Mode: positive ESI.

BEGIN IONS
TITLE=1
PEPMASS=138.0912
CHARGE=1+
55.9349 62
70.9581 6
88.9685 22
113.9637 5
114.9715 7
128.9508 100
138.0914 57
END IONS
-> Likely inorganic or metal-containing ion. Observed at 0.1 min.

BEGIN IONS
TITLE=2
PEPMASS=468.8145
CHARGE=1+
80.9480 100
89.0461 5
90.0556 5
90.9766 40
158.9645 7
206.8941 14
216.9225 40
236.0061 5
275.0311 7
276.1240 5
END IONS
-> Likely inorganic or metal-containing ion. Observed at 0.3 min.

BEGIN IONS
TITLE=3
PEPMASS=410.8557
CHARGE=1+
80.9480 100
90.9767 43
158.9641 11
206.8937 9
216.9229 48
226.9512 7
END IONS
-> Likely inorganic or metal-containing ion. Observed at 0.3 min.

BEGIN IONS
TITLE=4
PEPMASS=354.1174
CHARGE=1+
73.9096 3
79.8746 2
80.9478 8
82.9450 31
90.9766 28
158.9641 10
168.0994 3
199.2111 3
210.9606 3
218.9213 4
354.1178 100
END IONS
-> Best ion formula, uncertain: C12H21KN5O5+. This ion alone may not settle the call. Observed at 0.3 min.

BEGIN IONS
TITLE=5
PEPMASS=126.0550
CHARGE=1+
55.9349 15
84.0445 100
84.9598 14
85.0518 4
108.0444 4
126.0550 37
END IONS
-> Likely formula C6H7NO2 ([M+H]+, ion C6H8NO2+). Observed at 0.3 min.
Candidates for C6H7NO2 [M+H]+, with the chance of each: 0.04 1-(3-hydroxy-1H-pyrrol-2-yl)ethanone, CC(=O)c1[nH]ccc1O; 0.04 CC(=O)c1cc[nH]c1O (in silico); 0.04 1-(5-hydroxy-1H-pyrrol-2-yl)ethanone, CC(=O)c1ccc(O)[nH]1; 0.88 not listed
Peak assignments: 126.0550 precursor; 108.0444 C6H6NO+ (loss of H2O); 84.0445 C4H6NO+ (loss of C2H2O)

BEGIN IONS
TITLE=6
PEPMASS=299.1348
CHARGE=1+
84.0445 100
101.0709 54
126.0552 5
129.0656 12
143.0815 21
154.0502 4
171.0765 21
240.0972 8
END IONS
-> Likely formula C12H18N4O5 ([M+H]+, ion C12H19N4O5+). Likely class: Carboxylic acids and derivatives. Observed at 0.4 min.
Candidates for C12H18N4O5 [M+H]+, with the chance of each: 0.16 CC(=O)NC(CCC(N)=O)C(=O)NC1CCC(=O)NC1=O (in silico); 0.03 CC(=O)NC(CCC(N)=O)C(=O)NC(=O)C1CCC(=O)N1 (in silico); 0.81 not listed
Peak assignments: 240.0972 C10H14N3O4+ (loss of C2H5NO); 171.0765 C7H11N2O3+; 154.0502 C7H8NO3+; 143.0815 C6H11N2O2+; 129.0656 C5H9N2O2+; 126.0552 C6H8NO2+; 101.0709 C4H9N2O+; 84.0445 C4H6NO+

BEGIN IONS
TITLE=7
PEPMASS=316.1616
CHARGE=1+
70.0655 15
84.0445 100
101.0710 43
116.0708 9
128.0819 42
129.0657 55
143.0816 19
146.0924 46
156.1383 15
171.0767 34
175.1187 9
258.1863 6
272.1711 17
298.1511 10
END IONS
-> Likely N2-Acetyl-glutaminyl-glutamamide, CC(=O)NC(CCC(N)=O)C(=O)NC(CCC(N)=O)C(N)=O or a close isomer (C12H21N5O5, [M+H]+). Observed at 0.4 min.
Candidates for C12H21N5O5 [M+H]+, with the chance of each: 0.75 N2-Acetyl-glutaminyl-glutamamide, CC(=O)NC(CCC(N)=O)C(=O)NC(CCC(N)=O)C(N)=O; 0.25 not listed
Peak assignments: 298.1511 C12H20N5O4+ (loss of H2O); 272.1711 C11H22N5O3+ (loss of CO2); 175.1187 C6H15N4O2+; 171.0767 C7H11N2O3+; 156.1383 C9H18NO+; 146.0924 C5H12N3O2+; 143.0816 C6H11N2O2+; 129.0657 C5H9N2O2+; 128.0819 C5H10N3O+; 116.0708 C5H10NO2+; 101.0710 C4H9N2O+; 84.0445 C4H6NO+; 70.0655 C4H8N+

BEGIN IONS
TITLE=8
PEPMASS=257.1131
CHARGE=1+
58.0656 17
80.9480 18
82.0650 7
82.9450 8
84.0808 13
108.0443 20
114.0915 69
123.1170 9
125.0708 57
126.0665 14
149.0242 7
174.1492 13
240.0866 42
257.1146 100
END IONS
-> [M+H]+ of C11H16N2O5; best candidate, uncertain: 1-(beta-Ribofuranosyl)-1,4-dihydronicotinamide, NC(=O)C1=CN(C2OC(CO)C(O)C2O)C=CC1. Observed at 0.4 min.
Candidates for C11H16N2O5 [M+H]+, with the chance of each: 0.56 1-(beta-Ribofuranosyl)-1,4-dihydronicotinamide, NC(=O)C1=CN(C2OC(CO)C(O)C2O)C=CC1; 0.04 NC(=O)C1=CN(C2(O)COC(CO)C2O)C=CC1; 0.40 not listed
Peak assignments: 257.1146 precursor; 240.0866 C11H14NO5+ (loss of NH3); 149.0242 C8H5O3+; 125.0708 C6H9N2O+; 123.1170 C9H15+; 114.0915 C6H12NO+; 108.0443 C6H6NO+; 84.0808 C5H10N+; 82.0650 C5H8N+; 58.0656 C3H8N+

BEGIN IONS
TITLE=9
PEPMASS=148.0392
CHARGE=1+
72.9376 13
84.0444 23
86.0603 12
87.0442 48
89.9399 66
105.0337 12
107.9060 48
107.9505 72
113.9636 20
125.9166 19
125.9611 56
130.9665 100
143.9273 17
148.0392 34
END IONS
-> Best ion formula, uncertain: C8H6NO2+. Some main peaks are unassigned, so the spectrum may be mixed. Observed at 0.4 min.

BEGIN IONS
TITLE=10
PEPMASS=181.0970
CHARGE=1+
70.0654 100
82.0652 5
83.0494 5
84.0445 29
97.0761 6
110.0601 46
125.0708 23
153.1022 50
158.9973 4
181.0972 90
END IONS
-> Composition C9H13N2O2+; not identified further. A better scan would help confirm this. Observed at 0.5 min.
Candidates, with the chance of each: 0.12 O=C1NC(CCO)C(=O)N2CCCC12 as [M+H-H2O]+; 0.09 CC=C1NC(=O)C2CCCN2C1=O as [M+H]+; 0.79 not listed
Peak assignments: 181.0972 precursor; 153.1022 C8H13N2O+ (loss of CO); 125.0708 C6H9N2O+ (loss of C3H4O); 110.0601 C6H8NO+ (loss of C3H5NO); 97.0761 C5H9N2+ (loss of C4H4O2); 84.0445 C4H6NO+ (loss of C5H7NO); 83.0494 C5H7O+ (loss of C4H6N2O); 82.0652 C5H8N+ (loss of C4H5NO2); 70.0654 C4H8N+

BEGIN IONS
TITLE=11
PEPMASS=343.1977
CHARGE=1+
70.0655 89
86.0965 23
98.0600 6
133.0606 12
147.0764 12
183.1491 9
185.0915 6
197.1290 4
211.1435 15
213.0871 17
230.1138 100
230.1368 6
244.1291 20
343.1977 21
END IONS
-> [M+H]+ of C15H26N4O5; a weak lead is Ile-Pro-Asn, CCC(C)C(N)C(=O)N1CCCC1C(=O)NC(CC(N)=O)C(=O)O or something close to it. Observed at 0.5 min.
Candidates for C15H26N4O5 [M+H]+, with the chance of each: 0.07 Leu-Pro-Asn, CC(C)CC(N)C(=O)N1CCCC1C(=O)NC(CC(N)=O)C(=O)O; 0.04 Ile-Pro-Asn, CCC(C)C(N)C(=O)N1CCCC1C(=O)NC(CC(N)=O)C(=O)O; 0.89 not listed
Peak assignments: 343.1977 precursor; 244.1291 C10H18N3O4+ (loss of C5H9NO); 230.1138 C9H16N3O4+; 213.0871 C9H13N2O4+; 211.1435 C11H19N2O2+; 197.1290 C10H17N2O2+; 185.0915 C8H13N2O3+; 183.1491 C10H19N2O+; 147.0764 C5H11N2O3+; 133.0606 C4H9N2O3+; 98.0600 C5H8NO+; 86.0965 C5H12N+; 70.0655 C4H8N+

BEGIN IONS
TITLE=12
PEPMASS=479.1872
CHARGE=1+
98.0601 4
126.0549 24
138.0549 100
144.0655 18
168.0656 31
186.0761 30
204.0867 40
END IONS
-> Likely (NAG)(NAM)-None, CC(=O)NC1C(OC2C(CO)OC(O)C(NC(C)=O)C2OC(C)C(=O)O)OC(CO)C(O)C1O or a close isomer (C19H32N2O13, [M+H-H2O]+). Likely class: Organooxygen compounds. Observed at 0.5 min.
Candidates, with the chance of each: 0.48 (NAG)(NAM)-None, CC(=O)NC1C(OC2C(CO)OC(O)C(NC(C)=O)C2OC(C)C(=O)O)OC(CO)C(O)C1O as [M+H-H2O]+; 0.07 (NAG)(anNAM)-None, CC(=O)NC1C(OC2C3COC(O3)C(NC(C)=O)C2OC(C)C(=O)O)OC(CO)C(O)C1O as [M+H]+; 0.07 beta-MurNAc-(1->4)-GlcpNAc, CC(=O)NC1C(O)OC(CO)C(OC2OC(CO)C(O)C(OC(C)C(=O)O)C2NC(C)=O)C1O as [M+H-H2O]+; 0.03 CC(=O)NC1C(OC(=O)C(C)OC2C(O)C(CO)OC(O)C2NC(C)=O)OC(CO)C(O)C1O as [M+H-H2O]+; 0.35 not listed
Peak assignments: 204.0867 C8H14NO5+; 186.0761 C8H12NO4+; 168.0656 C8H10NO3+; 144.0655 C6H10NO3+; 138.0549 C7H8NO2+; 126.0549 C6H8NO2+; 98.0601 C5H8NO+

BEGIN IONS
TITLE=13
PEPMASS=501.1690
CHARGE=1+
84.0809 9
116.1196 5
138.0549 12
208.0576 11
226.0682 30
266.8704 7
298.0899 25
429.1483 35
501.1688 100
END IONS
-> Likely (NAG)(anNAM)-None, CC(=O)NC1C(OC2C3COC(O3)C(NC(C)=O)C2OC(C)C(=O)O)OC(CO)C(O)C1O (C19H30N2O12, [M+Na]+). Observed at 0.5 min.
Candidates for C19H30N2O12 [M+Na]+, with the chance of each: 0.75 (NAG)(anNAM)-None, CC(=O)NC1C(OC2C3COC(O3)C(NC(C)=O)C2OC(C)C(=O)O)OC(CO)C(O)C1O; 0.25 not listed
Peak assignments: 501.1688 precursor; 429.1483 C16H26N2NaO10+ (loss of C3H4O2); 298.0899 C11H17NNaO7+; 226.0682 C8H13NNaO5+; 208.0576 C8H11NNaO4+; 138.0549 C7H8NO2+; 84.0809 C5H10N+

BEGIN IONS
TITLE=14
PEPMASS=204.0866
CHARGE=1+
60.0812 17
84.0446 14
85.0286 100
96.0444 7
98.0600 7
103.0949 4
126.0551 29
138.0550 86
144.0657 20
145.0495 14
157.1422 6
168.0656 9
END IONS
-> [M+H-H2O]+ of C8H15NO6; best candidate, uncertain: N-acetylglucosamine, CC(=O)NC1C(O)OC(CO)C(O)C1O. Observed at 0.5 min.
Candidates, with the chance of each: 0.56 N-acetylglucosamine, CC(=O)NC1C(O)OC(CO)C(O)C1O as [M+H-H2O]+; 0.09 N-Acetyl-glucopyranosylamine, CC(=O)NC1OC(CO)C(O)C(O)C1O as [M+H-H2O]+; 0.03 CC1=NC2C(O1)OC(CO)C(O)C2O as [M+H]+; 0.32 not listed
Peak assignments: 168.0656 C8H10NO3+ (loss of 2 H2O); 145.0495 C6H9O4+ (loss of C2H5NO); 144.0657 C6H10NO3+ (loss of C2H4O2); 138.0550 C7H8NO2+ (loss of CH6O3); 126.0551 C6H8NO2+ (loss of C2H6O3); 98.0600 C5H8NO+; 96.0444 C5H6NO+; 85.0286 C4H5O2+; 84.0446 C4H6NO+; 60.0812 C3H10N+

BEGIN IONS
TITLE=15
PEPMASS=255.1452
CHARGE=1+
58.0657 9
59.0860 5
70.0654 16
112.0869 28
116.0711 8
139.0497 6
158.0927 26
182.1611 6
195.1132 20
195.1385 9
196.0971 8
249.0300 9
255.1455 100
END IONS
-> Likely formula C11H18N4O3 ([M+H]+, ion C11H19N4O3+). Observed at 0.5 min.
Candidates for C11H18N4O3 [M+H]+, with the chance of each: 0.13 NC(=O)CN1CCC(NC(=O)C2CCCN2)C1=O; 0.87 not listed
Peak assignments: 255.1455 precursor; 196.0971 C10H14NO3+ (loss of CH5N3); 195.1132 C10H15N2O2+ (loss of CH4N2O); 158.0927 C6H12N3O2+ (loss of C5H7NO); 139.0497 C6H7N2O2+; 116.0711 C5H10NO2+; 112.0869 C5H10N3+; 70.0654 C4H8N+; 59.0860 C4H11+; 58.0657 C3H8N+

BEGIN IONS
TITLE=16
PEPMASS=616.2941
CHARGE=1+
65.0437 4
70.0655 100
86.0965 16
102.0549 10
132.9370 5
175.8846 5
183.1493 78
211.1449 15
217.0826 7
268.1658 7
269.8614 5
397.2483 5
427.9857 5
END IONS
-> Best ion formula, uncertain: C25H43N8O8S+. The selected precursor is its M+1 isotope peak. Observed at 0.5 min.

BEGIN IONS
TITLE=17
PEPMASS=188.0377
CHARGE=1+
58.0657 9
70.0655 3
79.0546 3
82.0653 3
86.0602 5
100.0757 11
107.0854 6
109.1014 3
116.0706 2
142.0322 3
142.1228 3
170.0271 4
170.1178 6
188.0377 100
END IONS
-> Likely formula C7H9NO3S ([M+H]+, ion C7H10NO3S+). Observed at 0.5 min.
Peak assignments: 188.0377 precursor; 170.0271 C7H8NO2S+ (loss of H2O); 142.0322 C6H8NOS+ (loss of CH2O2); 116.0706 C5H10NO2+ (loss of C2OS); 100.0757 C5H10NO+ (loss of C2O2S); 86.0602 C4H8NO+; 82.0653 C5H8N+; 79.0546 C6H7+; 70.0655 C4H8N+; 58.0657 C3H8N+

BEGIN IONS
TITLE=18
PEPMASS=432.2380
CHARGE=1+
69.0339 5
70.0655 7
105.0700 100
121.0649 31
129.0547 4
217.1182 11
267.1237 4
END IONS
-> Best ion formula, uncertain: C24H34NO6+. Observed at 0.6 min.
Peak assignments: 267.1237 C14H19O5+; 129.0547 C6H9O3+; 121.0649 C8H9O+; 105.0700 C8H9+; 70.0655 C4H8N+; 69.0339 C4H5O+

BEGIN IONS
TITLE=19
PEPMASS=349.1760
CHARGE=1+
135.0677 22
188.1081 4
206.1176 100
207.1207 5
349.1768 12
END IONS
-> Likely formula C18H24N2O5 ([M+H]+, ion C18H25N2O5+). Likely class: Carboxylic acids and derivatives. Observed at 0.7 min.
Candidates for C18H24N2O5 [M+H]+, with the chance of each: 0.17 Enalaprilat, CC(NC(CCc1ccccc1)C(=O)O)C(=O)N1CCCC1C(=O)O; 0.03 CC(=O)C(C)NC(Cc1ccc(O)cc1)C(=O)N1CCCC1C(=O)O (in silico); 0.80 not listed
Peak assignments: 349.1768 precursor; 206.1176 C12H16NO2+; 135.0677 C8H9NO+•

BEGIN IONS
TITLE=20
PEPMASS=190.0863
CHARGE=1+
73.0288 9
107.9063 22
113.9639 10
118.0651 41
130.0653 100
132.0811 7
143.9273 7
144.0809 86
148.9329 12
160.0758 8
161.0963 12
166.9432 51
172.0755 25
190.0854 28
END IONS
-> Likely formula C11H11NO2 ([M+H]+, ion C11H12NO2+). Likely class: Indoles and derivatives. Observed at 0.8 min.
Candidates for C11H11NO2 [M+H]+, with the chance of each: 0.25 2-hydroxy-3-(1H-indol-3-yl)propanal, O=CC(O)Cc1c[nH]c2ccccc12; 0.05 2-hydroxy-3-(1H-indol-2-yl)propanal, O=CC(O)Cc1cc2ccccc2[nH]1; 0.70 not listed
Peak assignments: 190.0854 precursor; 172.0755 C11H10NO+ (loss of H2O); 160.0758 C10H10NO+ (loss of CH2O); 144.0809 C10H10N+ (loss of CH2O2); 132.0811 C9H10N+ (loss of C2H2O2); 130.0653 C9H8N+ (loss of C2H4O2); 118.0651 C8H8N+ (loss of C3H4O2); 73.0288 C3H5O2+

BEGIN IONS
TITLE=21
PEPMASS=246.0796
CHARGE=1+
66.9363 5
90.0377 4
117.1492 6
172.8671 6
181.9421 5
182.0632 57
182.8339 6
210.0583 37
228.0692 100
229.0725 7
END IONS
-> Likely formula C10H15NO4S ([M+H]+, ion C10H16NO4S+). Observed at 0.8 min.
Candidates for C10H15NO4S [M+H]+, with the chance of each: 0.17 O=C(O)CCCCC1SCC2NC(=O)OC21; 0.05 O=C(O)CCCCC(=O)NC1CCSC1=O (in silico); 0.78 not listed
Peak assignments: 228.0692 C10H14NO3S+ (loss of H2O); 210.0583 C10H12NO2S+ (loss of 2 H2O); 182.0632 C9H12NOS+ (loss of CH2O2 + H2O); 90.0377 C3H8NS+

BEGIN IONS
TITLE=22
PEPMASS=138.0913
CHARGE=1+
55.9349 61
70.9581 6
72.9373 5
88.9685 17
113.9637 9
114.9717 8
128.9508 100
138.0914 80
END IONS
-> Likely inorganic or metal-containing ion. Observed at 1.2 min.

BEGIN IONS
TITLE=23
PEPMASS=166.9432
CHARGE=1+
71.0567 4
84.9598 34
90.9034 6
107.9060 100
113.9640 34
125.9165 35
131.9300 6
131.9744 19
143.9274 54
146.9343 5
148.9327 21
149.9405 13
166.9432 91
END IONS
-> Likely inorganic or metal-containing ion. Observed at 1.5 min.

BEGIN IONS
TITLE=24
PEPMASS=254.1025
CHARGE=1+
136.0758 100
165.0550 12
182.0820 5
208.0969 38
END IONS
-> Likely N-Lactoyl-tyrosine (N-Lac-Tyr), CC(O)C(=O)NC(Cc1ccc(O)cc1)C(=O)O (C12H15NO5, [M+H]+). Likely class: Carboxylic acids and derivatives. Observed at 1.5 min.
Candidates for C12H15NO5 [M+H]+, with the chance of each: 0.89 N-Lactoyl-tyrosine (N-Lac-Tyr), CC(O)C(=O)NC(Cc1ccc(O)cc1)C(=O)O; 0.11 not listed
Peak assignments: 208.0969 C11H14NO3+ (loss of CH2O2); 182.0820 C9H12NO3+ (*NC(Cc1ccc(O)cc1)C(=O)O); 165.0550 C9H9O3+ (*C(Cc1ccc(O)cc1)C(=O)O); 136.0758 C8H10NO+ tyrosine immonium

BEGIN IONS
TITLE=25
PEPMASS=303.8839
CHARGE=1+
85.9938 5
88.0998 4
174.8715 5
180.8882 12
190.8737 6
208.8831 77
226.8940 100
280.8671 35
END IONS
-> Likely inorganic or metal-containing ion. Observed at 1.7 min.

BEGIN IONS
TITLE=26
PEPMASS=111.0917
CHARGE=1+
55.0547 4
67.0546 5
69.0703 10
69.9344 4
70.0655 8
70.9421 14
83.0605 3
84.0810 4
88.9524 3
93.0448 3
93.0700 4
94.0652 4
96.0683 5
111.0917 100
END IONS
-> Composition C6H11N2+; not identified further. Observed at 1.8 min.
Peak assignments: 111.0917 precursor; 94.0652 C6H8N+ (loss of NH3); 84.0810 C5H10N+ (loss of HCN); 83.0605 C4H7N2+ (loss of C2H4); 70.0655 C4H8N+ (loss of C2H3N); 69.0703 C5H9+ (loss of CH2N2); 67.0546 C5H7+ (loss of CH4N2); 55.0547 C4H7+ (loss of C2H4N2)

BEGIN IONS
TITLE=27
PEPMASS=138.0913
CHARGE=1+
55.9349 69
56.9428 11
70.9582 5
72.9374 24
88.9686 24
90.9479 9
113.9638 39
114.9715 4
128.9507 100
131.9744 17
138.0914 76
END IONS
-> Likely inorganic or metal-containing ion. Observed at 2.0 min.

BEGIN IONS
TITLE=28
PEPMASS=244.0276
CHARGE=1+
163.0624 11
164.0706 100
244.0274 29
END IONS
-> Likely formula C9H9NO5S ([M+H]+, ion C9H10NO5S+). Observed at 2.1 min.
Peak assignments: 244.0274 precursor; 164.0706 C9H10NO2+ (loss of SO3); 163.0624 C9H9NO2+•

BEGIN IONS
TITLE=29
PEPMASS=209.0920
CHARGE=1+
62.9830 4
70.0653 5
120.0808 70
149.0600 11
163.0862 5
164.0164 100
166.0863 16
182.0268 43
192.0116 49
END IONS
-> Likely formula C10H12N2O3 ([M+H]+, ion C10H13N2O3+). Some main peaks are unassigned, so the spectrum may be mixed. Observed at 2.4 min.

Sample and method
Organism or sample type: Pseudomonas psychrophila
Mass spectrometer: Q Exactive
Preparation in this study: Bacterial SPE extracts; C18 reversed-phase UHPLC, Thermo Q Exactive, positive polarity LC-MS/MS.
Treatment: 3 mM iron added
Dose: 3 mM
Method: C18 RP, positive, Q Exactive
Study: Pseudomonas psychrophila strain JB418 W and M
